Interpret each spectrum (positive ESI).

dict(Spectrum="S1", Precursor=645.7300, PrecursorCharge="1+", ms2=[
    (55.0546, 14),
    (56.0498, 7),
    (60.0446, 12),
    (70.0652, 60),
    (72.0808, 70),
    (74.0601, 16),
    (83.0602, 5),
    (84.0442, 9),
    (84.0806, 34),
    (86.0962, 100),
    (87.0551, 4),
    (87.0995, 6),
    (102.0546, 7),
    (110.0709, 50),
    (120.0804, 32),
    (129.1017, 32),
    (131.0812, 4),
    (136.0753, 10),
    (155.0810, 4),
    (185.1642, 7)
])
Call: Low-mass fragments fit 136.0753 C8H10NO+, 129.1017 C6H13N2O+, 120.0804 C8H10N+, 110.0709 C5H8N3+, 102.0546 C4H8NO2+, 86.0962 C5H12N+, 84.0806 C5H10N+, 84.0442 C4H6NO+, 74.0601 C3H8NO+, 72.0808 C4H10N+, 70.0652 C4H8N+, 60.0446 C2H6NO+, 56.0498 C3H6N+, 55.0546 C4H7+. Often a marker: 120.0804 (phenylalanine immonium), 110.0709 (histidine immonium), 86.0962 (leucine or isoleucine immonium); isomers are possible. It comes off at 4.5 min.

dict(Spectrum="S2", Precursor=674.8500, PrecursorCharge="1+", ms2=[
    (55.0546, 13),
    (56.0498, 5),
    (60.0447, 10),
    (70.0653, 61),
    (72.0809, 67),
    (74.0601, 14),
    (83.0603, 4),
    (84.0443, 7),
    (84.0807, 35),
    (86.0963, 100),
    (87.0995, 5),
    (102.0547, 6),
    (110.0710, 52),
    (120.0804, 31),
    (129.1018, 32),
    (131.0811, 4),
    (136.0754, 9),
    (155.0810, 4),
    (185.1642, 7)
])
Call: Low-mass fragments fit 136.0754 C8H10NO+, 129.1018 C6H13N2O+, 120.0804 C8H10N+, 110.0710 C5H8N3+, 102.0547 C4H8NO2+, 86.0963 C5H12N+, 84.0807 C5H10N+, 84.0443 C4H6NO+, 74.0601 C3H8NO+, 72.0809 C4H10N+, 70.0653 C4H8N+, 60.0447 C2H6NO+, 56.0498 C3H6N+, 55.0546 C4H7+. Often a marker: 120.0804 (phenylalanine immonium), 110.0710 (histidine immonium), 86.0963 (leucine or isoleucine immonium); isomers are possible. It comes off at 4.5 min.

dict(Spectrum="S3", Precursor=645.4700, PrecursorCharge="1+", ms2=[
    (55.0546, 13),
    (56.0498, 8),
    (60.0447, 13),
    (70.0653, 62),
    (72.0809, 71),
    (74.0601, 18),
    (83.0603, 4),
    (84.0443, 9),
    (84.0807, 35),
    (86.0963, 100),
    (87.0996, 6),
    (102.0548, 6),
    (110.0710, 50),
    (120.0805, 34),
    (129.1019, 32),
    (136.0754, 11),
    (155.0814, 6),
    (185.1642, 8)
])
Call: Low-mass fragments fit 155.0814 C7H11N2O2+, 136.0754 C8H10NO+, 129.1019 C6H13N2O+, 120.0805 C8H10N+, 110.0710 C5H8N3+, 102.0548 C4H8NO2+, 86.0963 C5H12N+, 84.0807 C5H10N+, 84.0443 C4H6NO+, 74.0601 C3H8NO+, 72.0809 C4H10N+, 70.0653 C4H8N+, 60.0447 C2H6NO+, 56.0498 C3H6N+, 55.0546 C4H7+. Often a marker: 120.0805 (phenylalanine immonium), 110.0710 (histidine immonium), 86.0963 (leucine or isoleucine immonium); isomers are possible. It comes off at 4.5 min.

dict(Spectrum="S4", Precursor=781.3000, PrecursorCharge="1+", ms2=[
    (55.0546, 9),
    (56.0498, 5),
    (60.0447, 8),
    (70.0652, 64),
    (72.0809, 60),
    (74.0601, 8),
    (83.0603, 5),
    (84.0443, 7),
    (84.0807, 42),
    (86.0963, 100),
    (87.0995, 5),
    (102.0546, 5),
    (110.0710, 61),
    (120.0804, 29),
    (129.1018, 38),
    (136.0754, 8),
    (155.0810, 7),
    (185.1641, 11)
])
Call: Low-mass fragments fit 155.0810 C7H11N2O2+, 136.0754 C8H10NO+, 129.1018 C6H13N2O+, 120.0804 C8H10N+, 110.0710 C5H8N3+, 86.0963 C5H12N+, 84.0807 C5H10N+, 84.0443 C4H6NO+, 74.0601 C3H8NO+, 72.0809 C4H10N+, 70.0652 C4H8N+, 60.0447 C2H6NO+, 55.0546 C4H7+. Often a marker: 120.0804 (phenylalanine immonium), 110.0710 (histidine immonium), 86.0963 (leucine or isoleucine immonium); isomers are possible. It comes off at 4.5 min.

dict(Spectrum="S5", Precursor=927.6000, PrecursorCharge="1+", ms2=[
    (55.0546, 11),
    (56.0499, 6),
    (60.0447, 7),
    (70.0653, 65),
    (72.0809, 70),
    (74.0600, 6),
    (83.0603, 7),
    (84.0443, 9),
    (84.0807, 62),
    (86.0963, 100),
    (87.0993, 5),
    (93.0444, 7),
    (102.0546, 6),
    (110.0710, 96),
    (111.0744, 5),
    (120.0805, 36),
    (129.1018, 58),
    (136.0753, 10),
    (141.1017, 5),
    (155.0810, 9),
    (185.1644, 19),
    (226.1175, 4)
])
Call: Low-mass fragments fit 155.0810 C7H11N2O2+, 141.1017 C7H13N2O+, 136.0753 C8H10NO+, 129.1018 C6H13N2O+, 120.0805 C8H10N+, 110.0710 C5H8N3+, 102.0546 C4H8NO2+, 93.0444 C5H5N2+, 86.0963 C5H12N+, 84.0807 C5H10N+, 84.0443 C4H6NO+, 83.0603 C4H7N2+, 74.0600 C3H8NO+, 72.0809 C4H10N+, 70.0653 C4H8N+, 60.0447 C2H6NO+, 56.0499 C3H6N+, 55.0546 C4H7+. Often a marker: 120.0805 (phenylalanine immonium), 110.0710 (histidine immonium), 86.0963 (leucine or isoleucine immonium); isomers are possible. It comes off at 4.5 min.

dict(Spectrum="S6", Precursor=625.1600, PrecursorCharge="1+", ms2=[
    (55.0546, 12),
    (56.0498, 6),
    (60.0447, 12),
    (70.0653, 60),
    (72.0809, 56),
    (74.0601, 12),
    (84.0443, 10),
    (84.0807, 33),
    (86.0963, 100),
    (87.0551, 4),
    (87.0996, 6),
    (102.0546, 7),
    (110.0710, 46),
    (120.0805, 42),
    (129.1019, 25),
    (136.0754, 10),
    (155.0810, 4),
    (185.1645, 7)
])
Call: Low-mass fragments fit 136.0754 C8H10NO+, 129.1019 C6H13N2O+, 120.0805 C8H10N+, 110.0710 C5H8N3+, 102.0546 C4H8NO2+, 86.0963 C5H12N+, 84.0807 C5H10N+, 84.0443 C4H6NO+, 74.0601 C3H8NO+, 72.0809 C4H10N+, 70.0653 C4H8N+, 60.0447 C2H6NO+, 56.0498 C3H6N+, 55.0546 C4H7+. Often a marker: 120.0805 (phenylalanine immonium), 110.0710 (histidine immonium), 86.0963 (leucine or isoleucine immonium); isomers are possible. It comes off at 4.5 min.

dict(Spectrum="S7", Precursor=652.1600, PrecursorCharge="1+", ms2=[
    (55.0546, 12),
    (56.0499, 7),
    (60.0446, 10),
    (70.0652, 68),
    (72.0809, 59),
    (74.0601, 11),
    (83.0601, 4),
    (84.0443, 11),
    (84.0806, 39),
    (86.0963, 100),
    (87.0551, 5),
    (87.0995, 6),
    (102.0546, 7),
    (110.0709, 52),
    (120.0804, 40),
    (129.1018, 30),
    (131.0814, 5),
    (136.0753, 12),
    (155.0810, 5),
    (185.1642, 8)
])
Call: Ranked ion formulas (unconfirmed): C27H30N3O16+, score 0.09. Low-mass fragments fit 136.0753 C8H10NO+, 131.0814 C5H11N2O2+, 129.1018 C6H13N2O+, 120.0804 C8H10N+, 110.0709 C5H8N3+, 102.0546 C4H8NO2+, 86.0963 C5H12N+, 84.0806 C5H10N+, 84.0443 C4H6NO+, 74.0601 C3H8NO+, 72.0809 C4H10N+, 70.0652 C4H8N+, 60.0446 C2H6NO+, 56.0499 C3H6N+, 55.0546 C4H7+. Often a marker: 120.0804 (phenylalanine immonium), 110.0709 (histidine immonium), 86.0963 (leucine or isoleucine immonium); isomers are possible. It comes off at 4.5 min.

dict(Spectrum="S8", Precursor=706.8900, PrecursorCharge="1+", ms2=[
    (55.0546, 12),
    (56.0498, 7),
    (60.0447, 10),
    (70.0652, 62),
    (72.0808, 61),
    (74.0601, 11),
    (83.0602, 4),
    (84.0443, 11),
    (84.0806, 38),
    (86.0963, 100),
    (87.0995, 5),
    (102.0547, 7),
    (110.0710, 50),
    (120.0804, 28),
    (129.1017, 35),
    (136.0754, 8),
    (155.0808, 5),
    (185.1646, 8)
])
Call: Low-mass fragments fit 155.0808 C7H11N2O2+, 136.0754 C8H10NO+, 129.1017 C6H13N2O+, 120.0804 C8H10N+, 110.0710 C5H8N3+, 102.0547 C4H8NO2+, 86.0963 C5H12N+, 84.0806 C5H10N+, 84.0443 C4H6NO+, 74.0601 C3H8NO+, 72.0808 C4H10N+, 70.0652 C4H8N+, 60.0447 C2H6NO+, 56.0498 C3H6N+, 55.0546 C4H7+. Often a marker: 120.0804 (phenylalanine immonium), 110.0710 (histidine immonium), 86.0963 (leucine or isoleucine immonium); isomers are possible. It comes off at 4.5 min.

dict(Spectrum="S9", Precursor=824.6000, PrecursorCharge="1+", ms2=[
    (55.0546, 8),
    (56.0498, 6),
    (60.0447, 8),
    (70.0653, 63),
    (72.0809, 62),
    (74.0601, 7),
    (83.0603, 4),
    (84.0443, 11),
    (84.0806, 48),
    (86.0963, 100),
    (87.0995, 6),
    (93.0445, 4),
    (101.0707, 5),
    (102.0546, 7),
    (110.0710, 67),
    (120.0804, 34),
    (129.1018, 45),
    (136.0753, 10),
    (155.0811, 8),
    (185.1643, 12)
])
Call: Low-mass fragments fit 155.0811 C7H11N2O2+, 136.0753 C8H10NO+, 129.1018 C6H13N2O+, 120.0804 C8H10N+, 110.0710 C5H8N3+, 102.0546 C4H8NO2+, 86.0963 C5H12N+, 84.0806 C5H10N+, 84.0443 C4H6NO+, 74.0601 C3H8NO+, 72.0809 C4H10N+, 70.0653 C4H8N+, 60.0447 C2H6NO+, 56.0498 C3H6N+, 55.0546 C4H7+. Often a marker: 120.0804 (phenylalanine immonium), 110.0710 (histidine immonium), 86.0963 (leucine or isoleucine immonium); isomers are possible. It comes off at 4.5 min.

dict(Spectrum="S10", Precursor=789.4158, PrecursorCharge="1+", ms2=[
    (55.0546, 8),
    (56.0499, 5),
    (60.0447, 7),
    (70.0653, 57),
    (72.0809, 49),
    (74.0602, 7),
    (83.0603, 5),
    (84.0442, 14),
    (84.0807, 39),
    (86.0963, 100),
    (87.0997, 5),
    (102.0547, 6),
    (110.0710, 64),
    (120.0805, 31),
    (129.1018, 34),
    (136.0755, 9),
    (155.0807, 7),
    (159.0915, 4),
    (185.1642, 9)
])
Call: Low-mass fragments fit 136.0755 C8H10NO+, 129.1018 C6H13N2O+, 120.0805 C8H10N+, 110.0710 C5H8N3+, 102.0547 C4H8NO2+, 86.0963 C5H12N+, 84.0807 C5H10N+, 84.0442 C4H6NO+, 74.0602 C3H8NO+, 72.0809 C4H10N+, 70.0653 C4H8N+, 60.0447 C2H6NO+, 56.0499 C3H6N+, 55.0546 C4H7+. Often a marker: 120.0805 (phenylalanine immonium), 110.0710 (histidine immonium), 86.0963 (leucine or isoleucine immonium); isomers are possible. It comes off at 4.5 min.

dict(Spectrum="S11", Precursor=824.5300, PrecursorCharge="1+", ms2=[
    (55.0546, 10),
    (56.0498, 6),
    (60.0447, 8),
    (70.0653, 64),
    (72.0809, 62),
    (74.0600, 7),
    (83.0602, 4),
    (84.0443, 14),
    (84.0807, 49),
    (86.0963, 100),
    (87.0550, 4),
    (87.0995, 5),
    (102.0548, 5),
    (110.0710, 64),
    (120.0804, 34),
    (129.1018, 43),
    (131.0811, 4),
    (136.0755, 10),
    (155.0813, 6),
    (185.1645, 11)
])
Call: Low-mass fragments fit 155.0813 C7H11N2O2+, 136.0755 C8H10NO+, 129.1018 C6H13N2O+, 120.0804 C8H10N+, 110.0710 C5H8N3+, 102.0548 C4H8NO2+, 86.0963 C5H12N+, 84.0807 C5H10N+, 84.0443 C4H6NO+, 74.0600 C3H8NO+, 72.0809 C4H10N+, 70.0653 C4H8N+, 60.0447 C2H6NO+, 56.0498 C3H6N+, 55.0546 C4H7+. Often a marker: 120.0804 (phenylalanine immonium), 110.0710 (histidine immonium), 86.0963 (leucine or isoleucine immonium); isomers are possible. It comes off at 4.5 min.

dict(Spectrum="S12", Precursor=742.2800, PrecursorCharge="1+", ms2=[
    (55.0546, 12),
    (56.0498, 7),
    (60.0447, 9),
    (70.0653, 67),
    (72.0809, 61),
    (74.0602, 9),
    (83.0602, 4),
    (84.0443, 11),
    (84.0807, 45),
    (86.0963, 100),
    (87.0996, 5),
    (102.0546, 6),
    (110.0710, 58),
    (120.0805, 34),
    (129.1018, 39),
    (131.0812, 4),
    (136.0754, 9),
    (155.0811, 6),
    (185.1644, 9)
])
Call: Ranked ion formulas (unconfirmed): C36H44N3O14+, score 0.11. Low-mass fragments fit 155.0811 C7H11N2O2+, 136.0754 C8H10NO+, 129.1018 C6H13N2O+, 120.0805 C8H10N+, 110.0710 C5H8N3+, 102.0546 C4H8NO2+, 86.0963 C5H12N+, 84.0807 C5H10N+, 84.0443 C4H6NO+, 74.0602 C3H8NO+, 72.0809 C4H10N+, 70.0653 C4H8N+, 60.0447 C2H6NO+, 56.0498 C3H6N+, 55.0546 C4H7+. Often a marker: 120.0805 (phenylalanine immonium), 110.0710 (histidine immonium), 86.0963 (leucine or isoleucine immonium); isomers are possible. It comes off at 4.6 min.

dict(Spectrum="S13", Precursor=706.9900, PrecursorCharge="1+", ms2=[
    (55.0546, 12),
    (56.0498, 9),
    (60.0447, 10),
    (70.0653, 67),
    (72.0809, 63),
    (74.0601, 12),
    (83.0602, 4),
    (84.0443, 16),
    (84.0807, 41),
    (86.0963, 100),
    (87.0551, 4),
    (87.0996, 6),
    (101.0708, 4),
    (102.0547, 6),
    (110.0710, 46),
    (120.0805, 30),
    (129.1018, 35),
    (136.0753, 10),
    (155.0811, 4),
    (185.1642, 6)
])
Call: Low-mass fragments fit 136.0753 C8H10NO+, 129.1018 C6H13N2O+, 120.0805 C8H10N+, 110.0710 C5H8N3+, 102.0547 C4H8NO2+, 86.0963 C5H12N+, 84.0807 C5H10N+, 84.0443 C4H6NO+, 74.0601 C3H8NO+, 72.0809 C4H10N+, 70.0653 C4H8N+, 60.0447 C2H6NO+, 56.0498 C3H6N+, 55.0546 C4H7+. Often a marker: 120.0805 (phenylalanine immonium), 110.0710 (histidine immonium), 86.0963 (leucine or isoleucine immonium); isomers are possible. It comes off at 4.6 min.

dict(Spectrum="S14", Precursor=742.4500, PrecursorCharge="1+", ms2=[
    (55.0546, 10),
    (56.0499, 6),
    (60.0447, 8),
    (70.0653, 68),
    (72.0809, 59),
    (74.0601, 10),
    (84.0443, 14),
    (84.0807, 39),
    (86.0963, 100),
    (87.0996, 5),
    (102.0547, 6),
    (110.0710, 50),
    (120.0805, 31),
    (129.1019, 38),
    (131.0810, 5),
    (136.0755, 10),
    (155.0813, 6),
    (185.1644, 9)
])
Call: Low-mass fragments fit 155.0813 C7H11N2O2+, 136.0755 C8H10NO+, 129.1019 C6H13N2O+, 120.0805 C8H10N+, 110.0710 C5H8N3+, 102.0547 C4H8NO2+, 86.0963 C5H12N+, 84.0807 C5H10N+, 84.0443 C4H6NO+, 74.0601 C3H8NO+, 72.0809 C4H10N+, 70.0653 C4H8N+, 60.0447 C2H6NO+, 56.0499 C3H6N+, 55.0546 C4H7+. Often a marker: 120.0805 (phenylalanine immonium), 110.0710 (histidine immonium), 86.0963 (leucine or isoleucine immonium); isomers are possible. It comes off at 4.6 min.

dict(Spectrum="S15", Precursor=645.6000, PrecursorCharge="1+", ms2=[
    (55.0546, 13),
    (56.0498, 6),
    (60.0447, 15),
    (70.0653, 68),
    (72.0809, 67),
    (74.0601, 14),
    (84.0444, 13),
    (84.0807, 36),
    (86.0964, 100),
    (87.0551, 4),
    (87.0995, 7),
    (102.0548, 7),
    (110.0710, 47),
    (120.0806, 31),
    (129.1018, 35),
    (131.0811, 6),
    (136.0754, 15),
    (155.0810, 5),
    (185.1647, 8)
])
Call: Low-mass fragments fit 136.0754 C8H10NO+, 131.0811 C5H11N2O2+, 129.1018 C6H13N2O+, 120.0806 C8H10N+, 110.0710 C5H8N3+, 102.0548 C4H8NO2+, 86.0964 C5H12N+, 84.0807 C5H10N+, 84.0444 C4H6NO+, 74.0601 C3H8NO+, 72.0809 C4H10N+, 70.0653 C4H8N+, 60.0447 C2H6NO+, 56.0498 C3H6N+, 55.0546 C4H7+. Often a marker: 120.0806 (phenylalanine immonium), 110.0710 (histidine immonium), 86.0964 (leucine or isoleucine immonium); isomers are possible. It comes off at 4.6 min.

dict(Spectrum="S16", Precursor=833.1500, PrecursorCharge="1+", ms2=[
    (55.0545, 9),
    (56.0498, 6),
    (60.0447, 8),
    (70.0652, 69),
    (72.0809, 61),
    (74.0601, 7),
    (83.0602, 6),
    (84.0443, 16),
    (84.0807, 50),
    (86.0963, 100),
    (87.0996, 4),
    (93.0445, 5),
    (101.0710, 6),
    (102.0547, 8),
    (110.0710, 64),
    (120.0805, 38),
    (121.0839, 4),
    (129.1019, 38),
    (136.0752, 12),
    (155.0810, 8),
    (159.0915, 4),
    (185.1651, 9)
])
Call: Low-mass fragments fit 155.0810 C7H11N2O2+, 136.0752 C8H10NO+, 129.1019 C6H13N2O+, 120.0805 C8H10N+, 110.0710 C5H8N3+, 102.0547 C4H8NO2+, 101.0710 C4H9N2O+, 93.0445 C5H5N2+, 86.0963 C5H12N+, 84.0807 C5H10N+, 84.0443 C4H6NO+, 83.0602 C4H7N2+, 74.0601 C3H8NO+, 72.0809 C4H10N+, 70.0652 C4H8N+, 60.0447 C2H6NO+, 56.0498 C3H6N+, 55.0545 C4H7+. Often a marker: 120.0805 (phenylalanine immonium), 110.0710 (histidine immonium), 86.0963 (leucine or isoleucine immonium); isomers are possible. It comes off at 4.6 min.

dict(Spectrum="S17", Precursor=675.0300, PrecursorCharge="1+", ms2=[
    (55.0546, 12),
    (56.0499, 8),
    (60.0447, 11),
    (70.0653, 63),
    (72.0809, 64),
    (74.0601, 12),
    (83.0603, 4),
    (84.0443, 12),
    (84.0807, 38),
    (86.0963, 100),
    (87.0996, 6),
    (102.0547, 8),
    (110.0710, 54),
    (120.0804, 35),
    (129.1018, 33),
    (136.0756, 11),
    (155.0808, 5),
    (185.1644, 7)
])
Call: Low-mass fragments fit 155.0808 C7H11N2O2+, 136.0756 C8H10NO+, 129.1018 C6H13N2O+, 120.0804 C8H10N+, 110.0710 C5H8N3+, 102.0547 C4H8NO2+, 86.0963 C5H12N+, 84.0807 C5H10N+, 84.0443 C4H6NO+, 74.0601 C3H8NO+, 72.0809 C4H10N+, 70.0653 C4H8N+, 60.0447 C2H6NO+, 56.0499 C3H6N+, 55.0546 C4H7+. Often a marker: 120.0804 (phenylalanine immonium), 110.0710 (histidine immonium), 86.0963 (leucine or isoleucine immonium); isomers are possible. It comes off at 4.6 min.

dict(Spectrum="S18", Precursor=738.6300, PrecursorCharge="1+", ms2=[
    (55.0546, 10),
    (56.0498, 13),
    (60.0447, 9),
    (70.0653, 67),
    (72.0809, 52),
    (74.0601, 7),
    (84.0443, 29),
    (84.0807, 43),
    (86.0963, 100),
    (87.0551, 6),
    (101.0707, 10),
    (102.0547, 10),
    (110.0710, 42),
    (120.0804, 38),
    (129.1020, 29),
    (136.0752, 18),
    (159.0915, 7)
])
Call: Low-mass fragments fit 159.0915 C10H11N2+, 136.0752 C8H10NO+, 129.1020 C6H13N2O+, 120.0804 C8H10N+, 110.0710 C5H8N3+, 102.0547 C4H8NO2+, 101.0707 C4H9N2O+, 87.0551 C3H7N2O+, 86.0963 C5H12N+, 84.0807 C5H10N+, 84.0443 C4H6NO+, 74.0601 C3H8NO+, 72.0809 C4H10N+, 70.0653 C4H8N+, 60.0447 C2H6NO+, 56.0498 C3H6N+, 55.0546 C4H7+. Often a marker: 136.0752 (tyrosine immonium), 120.0804 (phenylalanine immonium), 110.0710 (histidine immonium); isomers are possible. It comes off at 4.6 min.

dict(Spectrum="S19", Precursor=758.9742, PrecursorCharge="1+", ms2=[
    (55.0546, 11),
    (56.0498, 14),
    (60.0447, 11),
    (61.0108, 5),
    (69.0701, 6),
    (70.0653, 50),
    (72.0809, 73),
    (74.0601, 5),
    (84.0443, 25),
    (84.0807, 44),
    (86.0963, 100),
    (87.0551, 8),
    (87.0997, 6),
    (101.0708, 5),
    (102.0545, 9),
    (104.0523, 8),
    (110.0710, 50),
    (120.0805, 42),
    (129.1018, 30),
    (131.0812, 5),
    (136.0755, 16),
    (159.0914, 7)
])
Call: Low-mass fragments fit 159.0914 C10H11N2+, 136.0755 C8H10NO+, 131.0812 C5H11N2O2+, 129.1018 C6H13N2O+, 120.0805 C8H10N+, 110.0710 C5H8N3+, 102.0545 C4H8NO2+, 101.0708 C4H9N2O+, 87.0551 C3H7N2O+, 86.0963 C5H12N+, 84.0807 C5H10N+, 84.0443 C4H6NO+, 72.0809 C4H10N+, 70.0653 C4H8N+, 69.0701 C5H9+, 60.0447 C2H6NO+, 56.0498 C3H6N+, 55.0546 C4H7+. Often a marker: 136.0755 (tyrosine immonium), 120.0805 (phenylalanine immonium), 110.0710 (histidine immonium); isomers are possible. It comes off at 4.6 min.

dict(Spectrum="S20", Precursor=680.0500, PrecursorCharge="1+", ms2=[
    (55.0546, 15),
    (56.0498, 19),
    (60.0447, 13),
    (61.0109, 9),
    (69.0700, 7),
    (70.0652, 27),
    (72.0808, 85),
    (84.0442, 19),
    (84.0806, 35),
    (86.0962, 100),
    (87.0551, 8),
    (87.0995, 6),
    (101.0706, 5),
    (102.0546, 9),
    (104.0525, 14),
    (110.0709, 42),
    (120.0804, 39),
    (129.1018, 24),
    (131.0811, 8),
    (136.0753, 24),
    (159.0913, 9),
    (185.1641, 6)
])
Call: Low-mass fragments fit 159.0913 C10H11N2+, 136.0753 C8H10NO+, 131.0811 C5H11N2O2+, 129.1018 C6H13N2O+, 120.0804 C8H10N+, 110.0709 C5H8N3+, 102.0546 C4H8NO2+, 101.0706 C4H9N2O+, 87.0551 C3H7N2O+, 86.0962 C5H12N+, 84.0806 C5H10N+, 84.0442 C4H6NO+, 72.0808 C4H10N+, 70.0652 C4H8N+, 69.0700 C5H9+, 60.0447 C2H6NO+, 56.0498 C3H6N+, 55.0546 C4H7+. Often a marker: 136.0753 (tyrosine immonium), 120.0804 (phenylalanine immonium), 110.0709 (histidine immonium); isomers are possible. It comes off at 4.7 min.

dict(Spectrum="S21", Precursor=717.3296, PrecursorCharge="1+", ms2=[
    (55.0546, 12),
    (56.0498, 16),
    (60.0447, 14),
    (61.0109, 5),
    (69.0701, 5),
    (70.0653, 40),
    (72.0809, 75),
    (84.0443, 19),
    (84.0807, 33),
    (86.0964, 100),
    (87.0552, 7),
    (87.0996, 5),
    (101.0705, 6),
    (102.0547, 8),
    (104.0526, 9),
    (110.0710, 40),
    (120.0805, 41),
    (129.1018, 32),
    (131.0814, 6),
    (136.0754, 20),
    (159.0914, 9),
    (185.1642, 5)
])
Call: Low-mass fragments fit 159.0914 C10H11N2+, 136.0754 C8H10NO+, 131.0814 C5H11N2O2+, 129.1018 C6H13N2O+, 120.0805 C8H10N+, 110.0710 C5H8N3+, 102.0547 C4H8NO2+, 101.0705 C4H9N2O+, 87.0552 C3H7N2O+, 86.0964 C5H12N+, 84.0807 C5H10N+, 84.0443 C4H6NO+, 72.0809 C4H10N+, 70.0653 C4H8N+, 69.0701 C5H9+, 60.0447 C2H6NO+, 56.0498 C3H6N+, 55.0546 C4H7+. Often a marker: 136.0754 (tyrosine immonium), 120.0805 (phenylalanine immonium), 110.0710 (histidine immonium); isomers are possible. It comes off at 4.7 min.

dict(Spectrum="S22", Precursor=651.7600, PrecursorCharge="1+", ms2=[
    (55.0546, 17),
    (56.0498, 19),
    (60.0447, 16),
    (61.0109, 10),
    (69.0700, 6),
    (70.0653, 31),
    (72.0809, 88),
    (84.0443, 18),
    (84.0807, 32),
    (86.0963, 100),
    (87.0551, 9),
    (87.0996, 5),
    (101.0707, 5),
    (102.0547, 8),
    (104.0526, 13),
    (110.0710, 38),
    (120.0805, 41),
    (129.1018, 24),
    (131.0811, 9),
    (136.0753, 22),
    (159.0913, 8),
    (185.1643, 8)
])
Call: Low-mass fragments fit 159.0913 C10H11N2+, 136.0753 C8H10NO+, 131.0811 C5H11N2O2+, 129.1018 C6H13N2O+, 120.0805 C8H10N+, 110.0710 C5H8N3+, 102.0547 C4H8NO2+, 87.0551 C3H7N2O+, 86.0963 C5H12N+, 84.0807 C5H10N+, 84.0443 C4H6NO+, 72.0809 C4H10N+, 70.0653 C4H8N+, 69.0700 C5H9+, 60.0447 C2H6NO+, 56.0498 C3H6N+, 55.0546 C4H7+. Often a marker: 136.0753 (tyrosine immonium), 120.0805 (phenylalanine immonium), 110.0710 (histidine immonium); isomers are possible. It comes off at 4.7 min.

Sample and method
Sample origin: Mus musculus
MS platform: Q Exactive
Preparation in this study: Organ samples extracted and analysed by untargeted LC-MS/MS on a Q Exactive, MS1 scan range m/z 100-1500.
Sex: female
Study: ABX 3D Mouse Plates 22-28
Repository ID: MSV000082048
